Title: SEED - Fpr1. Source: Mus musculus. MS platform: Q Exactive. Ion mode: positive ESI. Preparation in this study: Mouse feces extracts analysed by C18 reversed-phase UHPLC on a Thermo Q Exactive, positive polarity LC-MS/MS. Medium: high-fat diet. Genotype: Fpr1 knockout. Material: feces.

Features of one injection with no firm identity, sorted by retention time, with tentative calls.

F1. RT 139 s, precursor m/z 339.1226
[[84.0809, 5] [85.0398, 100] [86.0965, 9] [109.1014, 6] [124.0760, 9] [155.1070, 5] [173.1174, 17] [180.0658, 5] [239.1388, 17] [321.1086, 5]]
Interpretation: Low-mass fragments fit 173.1174 C9H17O3+, 124.0760 C7H10NO+, 109.1014 C8H13+, 86.0965 C5H12N+, 85.0398 C3H5N2O+. Candidate ion formulas, none certain: C12H23N2O7S+ (76% of fragment height). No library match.

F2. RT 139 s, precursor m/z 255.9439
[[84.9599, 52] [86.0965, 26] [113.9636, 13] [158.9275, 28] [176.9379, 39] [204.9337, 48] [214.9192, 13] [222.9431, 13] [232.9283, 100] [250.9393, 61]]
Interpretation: Likely inorganic or metal-containing ion.

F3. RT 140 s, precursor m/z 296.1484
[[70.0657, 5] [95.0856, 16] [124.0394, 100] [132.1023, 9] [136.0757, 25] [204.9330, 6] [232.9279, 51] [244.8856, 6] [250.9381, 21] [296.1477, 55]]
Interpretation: Low-mass fragments fit 136.0757 C8H10NO+, 132.1023 C6H14NO2+, 124.0394 C6H6NO2+, 95.0856 C7H11+, 70.0657 C4H8N+. No confident formula. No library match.

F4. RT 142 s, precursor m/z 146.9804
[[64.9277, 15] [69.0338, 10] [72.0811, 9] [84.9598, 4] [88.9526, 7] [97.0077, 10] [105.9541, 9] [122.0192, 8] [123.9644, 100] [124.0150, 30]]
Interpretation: No confident formula. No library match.

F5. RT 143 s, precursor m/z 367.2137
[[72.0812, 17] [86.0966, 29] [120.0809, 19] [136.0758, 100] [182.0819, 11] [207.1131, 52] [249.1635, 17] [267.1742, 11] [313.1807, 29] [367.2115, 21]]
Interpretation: Low-mass fragments fit 136.0758 C8H10NO+, 120.0809 C8H10N+, 86.0966 C5H12N+, 72.0812 C4H10N+. No confident formula. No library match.

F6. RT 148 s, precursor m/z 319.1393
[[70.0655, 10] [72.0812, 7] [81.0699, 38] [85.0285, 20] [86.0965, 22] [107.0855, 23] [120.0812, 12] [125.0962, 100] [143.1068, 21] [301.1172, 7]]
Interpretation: Mass differences fit C6H8O6 to 143.1068. Low-mass fragments fit 143.1068 C8H15O2+, 125.0962 C8H13O+, 120.0812 C8H10N+, 107.0855 C8H11+, 86.0965 C5H12N+, 85.0285 C4H5O2+, 81.0699 C6H9+, 72.0812 C4H10N+, 70.0655 C4H8N+. Candidate ion formulas, none certain: C15H19N4O4+ (86% of fragment height). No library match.

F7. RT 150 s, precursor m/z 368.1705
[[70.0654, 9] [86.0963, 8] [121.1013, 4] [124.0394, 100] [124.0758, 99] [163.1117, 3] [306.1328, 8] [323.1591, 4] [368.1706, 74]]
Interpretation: Best ion formula, uncertain: C18H26NO7+. This ion alone may not settle the call.
Peak assignments: 368.1706: C18H26NO7+ (precursor); 306.1328: C16H20NO5+ (loss of C2H6O2); 124.0758: C7H10NO+; 124.0394: C6H6NO2+; 86.0963: C5H12N+; 70.0654: C4H8N+

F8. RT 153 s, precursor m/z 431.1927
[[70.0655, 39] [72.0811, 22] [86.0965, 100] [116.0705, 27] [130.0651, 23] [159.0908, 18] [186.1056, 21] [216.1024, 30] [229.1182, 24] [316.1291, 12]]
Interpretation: [M+H]+ of C21H26N4O6; a weak lead is NC(Cc1c[nH]c2ccccc12)C(=O)NC(CCC(=O)O)C(=O)N1CCCC1C(=O)O or something close to it. Class: Carboxylic acids and derivatives.
Ranked candidates for C21H26N4O6 [M+H]+: NC(Cc1c[nH]c2ccccc12)C(=O)NC(CCC(=O)O)C(=O)N1CCCC1C(=O)O 67%; none of these 33%
Peak assignments: 316.1291: C16H18N3O4+; 229.1182: C10H17N2O4+; 216.1024: C13H14NO2+; 159.0908: C10H11N2+; 130.0651: C9H8N+; 116.0705: C5H10NO2+; 86.0965: C5H12N+; 72.0811: C4H10N+; 70.0655: C4H8N+

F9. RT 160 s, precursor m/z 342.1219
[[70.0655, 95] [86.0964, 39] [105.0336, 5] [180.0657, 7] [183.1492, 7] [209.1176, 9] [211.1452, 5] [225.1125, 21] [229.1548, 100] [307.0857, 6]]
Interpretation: Best ion formula, uncertain: C12H24NO8S+.
Peak assignments: 307.0857: C12H19O7S+ (loss of H2O + NH3); 180.0657: C9H10NO3+; 105.0336: C7H5O+

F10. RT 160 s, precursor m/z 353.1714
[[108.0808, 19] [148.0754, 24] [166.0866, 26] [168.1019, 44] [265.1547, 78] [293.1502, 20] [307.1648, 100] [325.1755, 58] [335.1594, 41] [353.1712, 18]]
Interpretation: Mass differences fit CO to 325.1755, C2H4O2 to 293.1502. Candidate ion formulas, none certain: C17H25N2O6+ (95% of fragment height). Top candidate: [M+H]+ of C17H24N2O6. If C17H25N2O6+: main product ions: 335.1594 C17H23N2O5+, 325.1755 C16H25N2O5+, 307.1648 C16H23N2O4+, 293.1502 C15H21N2O4+, 265.1547 C14H21N2O3+, 168.1019 C9H14NO2+, 166.0866 C9H12NO2+, 148.0754 C9H10NO+, 108.0808 C7H10N+. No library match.

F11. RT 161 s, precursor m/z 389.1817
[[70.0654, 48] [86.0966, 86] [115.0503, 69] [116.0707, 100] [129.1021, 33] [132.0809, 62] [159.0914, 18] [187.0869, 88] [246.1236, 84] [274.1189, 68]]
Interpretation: Likely NC(CO)C(=O)NC(Cc1c[nH]c2ccccc12)C(=O)N1CCCC1C(=O)O or a close isomer (C19H24N4O5, [M+H]+). Class: Carboxylic acids and derivatives.
Ranked candidates for C19H24N4O5 [M+H]+: NC(CO)C(=O)NC(Cc1c[nH]c2ccccc12)C(=O)N1CCCC1C(=O)O 75%; none of these 25%
Peak assignments: 274.1189: C14H16N3O3+; 246.1236: C13H16N3O2+; 187.0869: C11H11N2O+; 159.0914: C10H11N2+; 132.0809: C9H10N+; 129.1021: C6H13N2O+; 116.0707: C5H10NO2+; 115.0503: C4H7N2O2+; 86.0966: C5H12N+; 70.0654: C4H8N+

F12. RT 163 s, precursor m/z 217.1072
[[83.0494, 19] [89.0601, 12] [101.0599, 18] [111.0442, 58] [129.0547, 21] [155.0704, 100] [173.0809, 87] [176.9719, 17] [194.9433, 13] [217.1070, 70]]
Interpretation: [M+H]+ of C10H16O5; best candidate, uncertain: Lactone G (AA-DEG), O=C1CCCCC(=O)OCCOCCO1.
Ranked candidates for C10H16O5 [M+H]+: Lactone G (AA-DEG), O=C1CCCCC(=O)OCCOCCO1 61%; none of these 39%
Peak assignments: 217.1070: C10H17O5+ (precursor); 173.0809: C8H13O4+ (loss of C2H4O); 155.0704: C8H11O3+ (loss of C2H6O2); 129.0547: C6H9O3+ (loss of C4H8O2); 111.0442: C6H7O2+; 101.0599: C5H9O2+; 89.0601: C4H9O2+; 83.0494: C5H7O+

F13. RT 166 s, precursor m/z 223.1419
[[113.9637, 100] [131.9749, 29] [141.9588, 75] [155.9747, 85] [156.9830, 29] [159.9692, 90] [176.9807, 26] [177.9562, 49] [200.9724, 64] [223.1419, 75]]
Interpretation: The ion is C10H20N2NaO2+. This ion alone may not settle the call. Much of the strong signal is not assigned to this ion.

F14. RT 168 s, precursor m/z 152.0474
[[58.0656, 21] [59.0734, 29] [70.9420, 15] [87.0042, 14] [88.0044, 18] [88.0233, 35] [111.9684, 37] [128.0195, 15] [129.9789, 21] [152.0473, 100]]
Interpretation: Low-mass fragments fit 58.0656 C3H8N+. No confident formula. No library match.

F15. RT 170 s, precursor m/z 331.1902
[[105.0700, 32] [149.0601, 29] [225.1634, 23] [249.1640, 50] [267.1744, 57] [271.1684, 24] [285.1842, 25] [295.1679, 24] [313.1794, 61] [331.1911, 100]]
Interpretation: Mass differences fit H2O to 313.1794, CH2O2 to 285.1842, C2H4O2 to 271.1684, CH2O2 + H2O to 267.1744. Low-mass fragments fit 105.0700 C8H9+. No confident formula. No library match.

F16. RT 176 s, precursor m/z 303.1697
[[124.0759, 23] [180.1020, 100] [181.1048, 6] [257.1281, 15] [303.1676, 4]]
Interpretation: Best ion formula, uncertain: C17H23N2O3+.
Peak assignments: 303.1676: C17H23N2O3+ (precursor); 257.1281: C15H17N2O2+ (loss of C2H6O); 180.1020: C10H14NO2+; 124.0759: C7H10NO+

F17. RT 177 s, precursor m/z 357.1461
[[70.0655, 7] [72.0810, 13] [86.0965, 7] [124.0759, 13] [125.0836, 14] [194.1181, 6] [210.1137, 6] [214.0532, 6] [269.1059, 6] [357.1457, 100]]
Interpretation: Best ion formula, uncertain: C20H17N6O+. This scan alone may not settle the call.

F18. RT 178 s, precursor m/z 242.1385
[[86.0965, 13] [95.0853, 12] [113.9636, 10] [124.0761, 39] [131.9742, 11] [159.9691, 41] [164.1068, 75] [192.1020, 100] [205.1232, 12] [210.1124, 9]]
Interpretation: Likely formula C12H19NO4 ([M+H]+, ion C12H20NO4+).
Peak assignments: 210.1124: C11H16NO3+ (loss of CH4O); 192.1020: C11H14NO2+ (loss of CH6O2); 164.1068: C10H14NO+ (loss of C2H6O3); 124.0761: C7H10NO+; 95.0853: C7H11+; 86.0965: C5H12N+

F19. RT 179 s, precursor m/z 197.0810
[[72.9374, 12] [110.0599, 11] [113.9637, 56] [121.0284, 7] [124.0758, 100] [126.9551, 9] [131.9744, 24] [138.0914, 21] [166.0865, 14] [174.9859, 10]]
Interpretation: Best ion formula, uncertain: C10H13O4+. This spectrum alone may not be enough to confirm it. Much of the strong signal is not assigned to this ion.

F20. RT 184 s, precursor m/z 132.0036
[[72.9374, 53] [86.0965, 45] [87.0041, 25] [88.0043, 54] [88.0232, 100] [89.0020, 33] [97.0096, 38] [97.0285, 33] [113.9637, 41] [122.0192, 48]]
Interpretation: No confident formula. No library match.

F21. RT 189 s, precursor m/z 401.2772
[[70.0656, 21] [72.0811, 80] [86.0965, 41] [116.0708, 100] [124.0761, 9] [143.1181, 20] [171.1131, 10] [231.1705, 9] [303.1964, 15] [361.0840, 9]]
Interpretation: Likely formula C19H36N4O5 ([M+H]+, ion C19H37N4O5+). This scan alone may not settle the call.
Peak assignments: 231.1705: C11H23N2O3+; 171.1131: C8H15N2O2+; 143.1181: C7H15N2O+; 124.0761: C7H10NO+; 116.0708: C5H10NO2+; 86.0965: C5H12N+; 72.0811: C4H10N+; 70.0656: C4H8N+

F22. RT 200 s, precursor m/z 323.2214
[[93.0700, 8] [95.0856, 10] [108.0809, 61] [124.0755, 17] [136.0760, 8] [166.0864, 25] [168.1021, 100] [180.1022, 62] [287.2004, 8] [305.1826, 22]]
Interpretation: The ion is C19H31O4+. This scan alone may not settle the call. Much of the strong signal is not assigned to this ion.

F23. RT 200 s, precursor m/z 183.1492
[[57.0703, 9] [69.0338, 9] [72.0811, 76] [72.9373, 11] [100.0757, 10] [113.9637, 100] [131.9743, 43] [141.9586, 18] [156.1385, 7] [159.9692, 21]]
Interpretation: Likely formula C10H18N2O ([M+H]+, ion C10H19N2O+). Much of the strong signal is not assigned to this ion.

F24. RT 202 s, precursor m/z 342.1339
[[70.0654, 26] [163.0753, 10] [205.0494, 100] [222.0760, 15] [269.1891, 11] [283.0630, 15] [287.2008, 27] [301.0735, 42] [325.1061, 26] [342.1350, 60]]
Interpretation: Likely formula C19H19NO5 ([M+H]+, ion C19H20NO5+). This scan alone may not settle the call.
Ranked candidates for C19H19NO5 [M+H]+: O=C1CC(c2ccc(O)cc2)Oc2cc(O)c(C3CCCN3)c(O)c21 26%; O=C1c2c(cc(O)c(C3CCCN3)c2O)OCC1c1ccc(O)cc1 (in silico) 5%; none of these 69%
Peak assignments: 342.1350: C19H20NO5+ (precursor); 325.1061: C19H17O5+ (loss of NH3); 222.0760: C11H12NO4+; 205.0494: C11H9O4+; 163.0753: C10H11O2+; 70.0654: C4H8N+

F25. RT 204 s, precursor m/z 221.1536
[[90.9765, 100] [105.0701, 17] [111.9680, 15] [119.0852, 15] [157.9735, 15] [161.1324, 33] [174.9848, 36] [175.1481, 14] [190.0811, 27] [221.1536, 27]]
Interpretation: Best ion formula, uncertain: C14H21O2+. Much of the strong signal is not assigned to this ion.

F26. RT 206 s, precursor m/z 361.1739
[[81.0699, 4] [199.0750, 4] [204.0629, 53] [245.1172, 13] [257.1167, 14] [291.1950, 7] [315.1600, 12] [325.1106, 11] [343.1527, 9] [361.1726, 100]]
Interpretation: Low-mass fragments fit 81.0699 C6H9+. No confident formula. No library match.

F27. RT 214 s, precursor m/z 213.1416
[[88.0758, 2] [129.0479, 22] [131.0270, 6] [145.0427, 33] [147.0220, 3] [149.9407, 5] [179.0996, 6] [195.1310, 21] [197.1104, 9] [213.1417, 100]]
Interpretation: Mass differences fit H2O to 195.1310. No confident formula. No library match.

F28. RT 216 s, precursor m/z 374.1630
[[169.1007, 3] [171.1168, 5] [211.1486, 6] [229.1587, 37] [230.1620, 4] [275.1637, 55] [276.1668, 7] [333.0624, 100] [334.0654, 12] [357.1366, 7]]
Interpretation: Best ion formula, uncertain: C17H28NO6S+. This scan alone may not settle the call. Much of the strong signal is not assigned to this ion.

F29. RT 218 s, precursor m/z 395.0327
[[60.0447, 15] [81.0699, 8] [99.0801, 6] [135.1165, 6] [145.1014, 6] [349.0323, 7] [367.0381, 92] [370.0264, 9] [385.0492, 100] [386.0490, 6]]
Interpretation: Mass differences fit CO to 367.0381. Low-mass fragments fit 145.1014 C11H13+, 135.1165 C10H15+, 81.0699 C6H9+, 60.0447 C2H6NO+. No confident formula. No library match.

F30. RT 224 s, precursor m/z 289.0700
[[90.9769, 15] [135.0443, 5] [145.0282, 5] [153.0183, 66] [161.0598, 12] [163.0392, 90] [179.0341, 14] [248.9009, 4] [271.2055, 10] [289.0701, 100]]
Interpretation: Likely Eriodictyol, O=C1CC(c2ccc(O)c(O)c2)Oc2cc(O)cc(O)c21 or a close isomer (C15H12O6, [M+H]+). Class: Linear 1,3-diarylpropanoids.
Ranked candidates for C15H12O6 [M+H]+: Eriodictyol, O=C1CC(c2ccc(O)c(O)c2)Oc2cc(O)cc(O)c21 45%; 2',3,4,4',6'-pentahydroxychalcone, O=C(C=Cc1ccc(O)c(O)c1)c1c(O)cc(O)cc1O 22%; none of these 33%
Peak assignments: 289.0701: C15H13O6+ (precursor); 179.0341: C9H7O4+; 163.0392: C9H7O3+; 161.0598: C10H9O2+; 153.0183: C7H5O4+; 145.0282: C9H5O2+; 135.0443: C8H7O2+
